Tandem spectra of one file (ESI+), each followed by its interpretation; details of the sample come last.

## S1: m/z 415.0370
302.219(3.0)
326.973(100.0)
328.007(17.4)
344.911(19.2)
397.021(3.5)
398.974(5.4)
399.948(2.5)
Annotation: Likely inorganic or metal-containing ion. RT = 20.3 min

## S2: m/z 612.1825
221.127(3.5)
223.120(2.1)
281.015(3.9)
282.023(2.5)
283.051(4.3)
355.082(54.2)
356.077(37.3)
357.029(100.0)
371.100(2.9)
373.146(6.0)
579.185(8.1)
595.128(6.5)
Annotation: Likely siloxane background ion. This scan alone may not settle the call. RT = 20.3 min

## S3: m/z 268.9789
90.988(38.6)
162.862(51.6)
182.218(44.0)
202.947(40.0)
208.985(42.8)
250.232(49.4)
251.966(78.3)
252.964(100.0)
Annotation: Likely inorganic or metal-containing ion. RT = 20.4 min

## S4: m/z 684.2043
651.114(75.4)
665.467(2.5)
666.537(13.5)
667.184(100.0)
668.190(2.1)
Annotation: Likely siloxane background ion. This scan alone may not settle the call. RT = 20.5 min

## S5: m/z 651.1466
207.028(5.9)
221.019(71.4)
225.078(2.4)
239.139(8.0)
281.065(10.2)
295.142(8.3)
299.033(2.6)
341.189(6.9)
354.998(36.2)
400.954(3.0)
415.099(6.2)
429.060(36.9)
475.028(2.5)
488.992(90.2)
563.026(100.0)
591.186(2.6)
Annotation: Likely siloxane background ion. This scan alone may not settle the call. RT = 20.5 min

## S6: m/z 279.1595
149.024(100.0) C8H5O3+ (loss of C8H18O)
279.159(6.5) C16H23O4+ (precursor)
Annotation: Likely formula C16H22O4 ([M+H]+, ion C16H23O4+). Likely class: Benzene and substituted derivatives. RT = 20.6 min.
Ranked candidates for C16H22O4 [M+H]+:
Dibutyl phthalate, CCCCOC(=O)c1ccccc1C(=O)OCCCC: 0.27
Diisobutyl phthalate, CC(C)COC(=O)c1ccccc1C(=O)OCC(C)C: 0.07
Octyl hydrogen phthalate, CCCCCCCCOC(=O)c1ccccc1C(=O)O: 0.06
other: 0.60

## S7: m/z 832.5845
146.982(39.4) C2H5NaO4P+
341.306(8.4) C21H41O3+
489.239(4.6) C25H39NaO6P+
627.537(14.8) C41H71O4+
649.518(100.0)
773.512(13.9) C43H75NaO8P+ (loss of C3H9N)
832.587(3.6) C46H84NNaO8P+ (precursor)
Annotation: Tentatively the lipid PC 38:4 (C46H84NO8P, [M+Na]+). RT = 20.6 min

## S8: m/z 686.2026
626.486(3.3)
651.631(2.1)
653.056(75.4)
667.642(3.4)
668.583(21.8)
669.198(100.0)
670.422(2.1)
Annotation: Likely siloxane background ion. This scan alone may not settle the call. RT = 20.6 min

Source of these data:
Instrument: LTQ Velos ETD
Preparation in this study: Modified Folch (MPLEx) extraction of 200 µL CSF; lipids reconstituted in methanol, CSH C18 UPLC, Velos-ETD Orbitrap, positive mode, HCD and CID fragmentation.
Run type: pooled QC
Method: lipidomics LC-MS/MS positive mode
Dataset: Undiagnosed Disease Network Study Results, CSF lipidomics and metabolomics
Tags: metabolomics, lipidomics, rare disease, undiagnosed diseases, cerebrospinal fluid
